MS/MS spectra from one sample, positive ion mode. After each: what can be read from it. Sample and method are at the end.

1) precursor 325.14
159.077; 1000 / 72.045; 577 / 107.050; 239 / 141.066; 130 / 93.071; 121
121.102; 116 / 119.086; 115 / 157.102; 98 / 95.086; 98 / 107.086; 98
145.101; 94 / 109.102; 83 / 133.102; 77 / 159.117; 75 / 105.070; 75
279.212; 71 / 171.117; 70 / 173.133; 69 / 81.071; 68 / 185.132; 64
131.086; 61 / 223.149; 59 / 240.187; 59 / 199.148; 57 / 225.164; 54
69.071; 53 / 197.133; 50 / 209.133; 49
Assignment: Fragments with one fitting formula: 173.133 C13H17+, 171.117 C13H15+, 159.117 C12H15+, 159.077 C6H11N2O3+, 157.102 C12H13+, 145.101 C11H13+, 141.066 C6H9N2O2+, 133.102 C10H13+, 131.086 C10H11+, 121.102 C9H13+, 119.086 C9H11+, 109.102 C8H13+, 107.086 C8H11+, 107.050 C7H7O+, 105.070 C8H9+, 95.086 C7H11+, 93.071 C7H9+, 81.071 C6H9+. No formula scored well. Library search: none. tR 4.9 min.

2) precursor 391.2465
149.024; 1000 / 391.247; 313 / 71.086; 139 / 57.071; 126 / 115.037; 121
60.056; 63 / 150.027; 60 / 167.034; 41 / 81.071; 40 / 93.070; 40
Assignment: Fragments with one fitting formula: 71.086 C5H11+. No formula scored well. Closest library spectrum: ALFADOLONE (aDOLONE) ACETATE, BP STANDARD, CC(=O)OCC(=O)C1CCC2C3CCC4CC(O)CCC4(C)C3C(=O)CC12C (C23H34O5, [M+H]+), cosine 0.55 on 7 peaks; too weak to name it. tR 4.9 min.

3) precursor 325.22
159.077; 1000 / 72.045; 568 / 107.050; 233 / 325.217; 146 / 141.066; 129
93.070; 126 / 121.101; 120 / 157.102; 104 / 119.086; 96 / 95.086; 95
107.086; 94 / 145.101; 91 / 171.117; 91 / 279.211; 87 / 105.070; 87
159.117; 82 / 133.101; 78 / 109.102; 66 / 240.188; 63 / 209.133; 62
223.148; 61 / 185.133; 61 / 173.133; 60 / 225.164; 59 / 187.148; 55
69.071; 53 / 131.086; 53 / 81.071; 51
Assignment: Fragments with one fitting formula: 159.077 C6H11N2O3+, 133.101 C10H13+, 121.101 C9H13+, 119.086 C9H11+, 109.102 C8H13+, 107.086 C8H11+, 107.050 C7H7O+, 105.070 C8H9+, 95.086 C7H11+, 93.070 C7H9+, 81.071 C6H9+. No formula scored well. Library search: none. tR 4.9 min.

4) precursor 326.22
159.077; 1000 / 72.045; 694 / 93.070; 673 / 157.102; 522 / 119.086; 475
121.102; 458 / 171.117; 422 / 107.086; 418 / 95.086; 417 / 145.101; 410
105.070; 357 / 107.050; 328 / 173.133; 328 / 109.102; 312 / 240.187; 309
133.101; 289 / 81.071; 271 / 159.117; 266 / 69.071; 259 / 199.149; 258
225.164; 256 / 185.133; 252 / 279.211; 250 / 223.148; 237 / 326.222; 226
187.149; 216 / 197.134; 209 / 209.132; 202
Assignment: Fragments with one fitting formula: 173.133 C13H17+, 171.117 C13H15+, 159.117 C12H15+, 159.077 C6H11N2O3+, 157.102 C12H13+, 145.101 C11H13+, 133.101 C10H13+, 121.102 C9H13+, 119.086 C9H11+, 109.102 C8H13+, 107.086 C8H11+, 107.050 C7H7O+, 105.070 C8H9+, 95.086 C7H11+, 93.070 C7H9+, 81.071 C6H9+. No formula scored well. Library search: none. tR 4.9 min.

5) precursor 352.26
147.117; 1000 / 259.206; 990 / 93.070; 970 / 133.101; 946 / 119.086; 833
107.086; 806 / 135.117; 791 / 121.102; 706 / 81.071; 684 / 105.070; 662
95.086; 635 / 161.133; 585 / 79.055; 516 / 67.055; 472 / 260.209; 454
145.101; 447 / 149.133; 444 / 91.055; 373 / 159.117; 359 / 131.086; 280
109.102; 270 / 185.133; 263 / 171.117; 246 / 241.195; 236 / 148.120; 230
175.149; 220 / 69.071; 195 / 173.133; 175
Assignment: Fragments with one fitting formula: 173.133 C13H17+, 171.117 C13H15+, 161.133 C12H17+, 159.117 C12H15+, 149.133 C11H17+, 147.117 C11H15+, 145.101 C11H13+, 135.117 C10H15+, 133.101 C10H13+, 131.086 C10H11+, 121.102 C9H13+, 119.086 C9H11+, 109.102 C8H13+, 107.086 C8H11+, 105.070 C8H9+, 95.086 C7H11+, 93.070 C7H9+, 91.055 C7H7+, 81.071 C6H9+, 79.055 C6H7+. No formula scored well. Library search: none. tR 4.9 min.

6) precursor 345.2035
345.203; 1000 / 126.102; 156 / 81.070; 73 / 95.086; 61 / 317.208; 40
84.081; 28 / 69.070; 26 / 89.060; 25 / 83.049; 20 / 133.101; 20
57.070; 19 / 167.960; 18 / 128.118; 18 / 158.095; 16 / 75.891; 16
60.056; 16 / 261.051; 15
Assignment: Fragments with one fitting formula: 133.101 C10H13+, 128.118 C6H14N3+, 95.086 C7H11+, 89.060 C4H9O2+, 84.081 C5H10N+, 83.049 C5H7O+, 81.070 C6H9+, 69.070 C5H9+, 57.070 C4H9+. No formula scored well. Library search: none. tR 4.9 min.

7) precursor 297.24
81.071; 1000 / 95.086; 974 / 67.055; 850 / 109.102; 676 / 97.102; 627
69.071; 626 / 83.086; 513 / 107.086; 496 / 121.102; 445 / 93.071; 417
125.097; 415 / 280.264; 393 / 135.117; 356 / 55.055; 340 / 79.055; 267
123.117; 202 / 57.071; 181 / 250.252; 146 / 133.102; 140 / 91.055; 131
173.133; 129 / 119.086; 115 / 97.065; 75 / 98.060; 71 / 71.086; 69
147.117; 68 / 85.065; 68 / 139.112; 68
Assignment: Fragments with one fitting formula: 97.102 C7H13+, 97.065 C6H9O+, 95.086 C7H11+, 93.071 C7H9+, 91.055 C7H7+, 85.065 C5H9O+, 83.086 C6H11+, 81.071 C6H9+. No formula scored well. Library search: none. tR 5.0 min.

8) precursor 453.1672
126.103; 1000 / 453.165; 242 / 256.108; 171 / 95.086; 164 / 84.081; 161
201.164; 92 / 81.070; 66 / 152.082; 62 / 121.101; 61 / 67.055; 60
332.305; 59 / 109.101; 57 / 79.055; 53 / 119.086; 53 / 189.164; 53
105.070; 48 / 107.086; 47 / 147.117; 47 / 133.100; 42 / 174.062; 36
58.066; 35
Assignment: Fragments with one fitting formula: 152.082 C7H10N3O+, 121.101 C9H13+, 119.086 C9H11+, 109.101 C8H13+, 95.086 C7H11+, 84.081 C5H10N+, 81.070 C6H9+, 79.055 C6H7+, 67.055 C5H7+. No formula scored well. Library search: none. tR 4.8 min.

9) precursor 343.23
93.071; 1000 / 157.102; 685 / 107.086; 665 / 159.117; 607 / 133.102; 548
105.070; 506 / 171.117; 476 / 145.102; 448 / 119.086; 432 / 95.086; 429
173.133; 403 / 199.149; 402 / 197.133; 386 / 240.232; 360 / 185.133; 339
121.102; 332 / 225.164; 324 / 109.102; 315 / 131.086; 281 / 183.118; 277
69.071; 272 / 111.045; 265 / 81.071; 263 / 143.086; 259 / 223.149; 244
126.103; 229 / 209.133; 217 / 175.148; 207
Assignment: Fragments with one fitting formula: 143.086 C11H11+, 133.102 C10H13+, 131.086 C10H11+, 121.102 C9H13+, 119.086 C9H11+, 111.045 C6H7O2+, 109.102 C8H13+, 107.086 C8H11+, 105.070 C8H9+, 95.086 C7H11+, 93.071 C7H9+. No formula scored well. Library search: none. tR 4.9 min.

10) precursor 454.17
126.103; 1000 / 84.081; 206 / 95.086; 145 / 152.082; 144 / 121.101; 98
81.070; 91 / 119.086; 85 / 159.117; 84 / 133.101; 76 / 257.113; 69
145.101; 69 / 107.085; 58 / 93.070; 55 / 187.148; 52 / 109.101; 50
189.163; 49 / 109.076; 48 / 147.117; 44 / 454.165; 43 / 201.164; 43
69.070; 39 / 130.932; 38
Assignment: Fragments with one fitting formula: 159.117 C12H15+, 152.082 C7H10N3O+, 145.101 C11H13+, 133.101 C10H13+, 121.101 C9H13+, 119.086 C9H11+, 109.101 C8H13+, 107.085 C8H11+, 95.086 C7H11+, 93.070 C7H9+, 84.081 C5H10N+, 81.070 C6H9+. No formula scored well. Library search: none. tR 4.8 min.

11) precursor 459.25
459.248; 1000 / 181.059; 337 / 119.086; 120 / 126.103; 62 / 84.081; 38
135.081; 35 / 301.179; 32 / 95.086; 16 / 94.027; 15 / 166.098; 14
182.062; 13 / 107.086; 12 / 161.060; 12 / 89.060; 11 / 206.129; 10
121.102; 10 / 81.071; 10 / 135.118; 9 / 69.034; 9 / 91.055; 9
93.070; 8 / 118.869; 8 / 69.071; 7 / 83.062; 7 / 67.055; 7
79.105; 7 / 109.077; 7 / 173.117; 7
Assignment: Fragments with one fitting formula: 135.081 C9H11O+, 119.086 C9H11+, 84.081 C5H10N+. No formula scored well. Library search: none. tR 4.9 min.

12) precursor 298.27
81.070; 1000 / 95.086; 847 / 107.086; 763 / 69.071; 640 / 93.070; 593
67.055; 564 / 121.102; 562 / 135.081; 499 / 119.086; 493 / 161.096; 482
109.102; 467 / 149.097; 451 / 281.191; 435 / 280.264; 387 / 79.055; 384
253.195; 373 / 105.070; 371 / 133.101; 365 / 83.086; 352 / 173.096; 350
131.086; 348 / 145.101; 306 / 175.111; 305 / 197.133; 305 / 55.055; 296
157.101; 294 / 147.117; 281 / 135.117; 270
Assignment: Fragments with one fitting formula: 95.086 C7H11+, 93.070 C7H9+, 83.086 C6H11+, 81.070 C6H9+, 79.055 C6H7+, 67.055 C5H7+. No formula scored well. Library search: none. tR 4.9 min.

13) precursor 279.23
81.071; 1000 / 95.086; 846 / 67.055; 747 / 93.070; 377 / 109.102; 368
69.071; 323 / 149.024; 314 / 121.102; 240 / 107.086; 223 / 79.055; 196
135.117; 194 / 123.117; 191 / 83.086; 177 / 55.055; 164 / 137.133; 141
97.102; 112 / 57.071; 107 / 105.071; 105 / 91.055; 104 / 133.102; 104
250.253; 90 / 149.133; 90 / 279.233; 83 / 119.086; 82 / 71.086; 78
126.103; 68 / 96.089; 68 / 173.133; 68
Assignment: Fragments with one fitting formula: 149.133 C11H17+, 97.102 C7H13+, 83.086 C6H11+, 79.055 C6H7+, 71.086 C5H11+. No formula scored well. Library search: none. tR 5.0 min.

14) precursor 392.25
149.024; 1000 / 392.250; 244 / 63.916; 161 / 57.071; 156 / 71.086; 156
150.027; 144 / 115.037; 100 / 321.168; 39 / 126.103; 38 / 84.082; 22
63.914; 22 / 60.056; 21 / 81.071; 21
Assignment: Composition C23H35O5+; not identified further. The selected precursor is its M+1 isotope peak. (p = 0.93). tR 5.0 min.

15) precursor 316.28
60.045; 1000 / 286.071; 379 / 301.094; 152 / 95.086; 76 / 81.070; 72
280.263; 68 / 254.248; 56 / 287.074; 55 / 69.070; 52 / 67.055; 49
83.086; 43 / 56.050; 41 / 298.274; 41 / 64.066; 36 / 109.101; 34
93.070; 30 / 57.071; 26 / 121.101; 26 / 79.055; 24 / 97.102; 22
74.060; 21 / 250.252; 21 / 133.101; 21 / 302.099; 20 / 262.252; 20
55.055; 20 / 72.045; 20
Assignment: Fragments with one fitting formula: 95.086 C7H11+, 81.070 C6H9+, 69.070 C5H9+, 60.045 C2H6NO+. No formula scored well. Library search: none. tR 4.8 min.

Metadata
Organism or sample type: Euphorbiaceae
Instrument: Q-Exactive Plus
Preparation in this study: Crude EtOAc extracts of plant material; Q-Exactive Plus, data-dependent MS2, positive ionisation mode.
Extract: ethyl acetate
Method: Q-Exactive Plus, ddMS2, positive mode
Material: plant crude extract
Setting: New Caledonia
Project: New Caledonian Euphorbiaceae part1
Tags: euphorbiaceae, new-caledonia
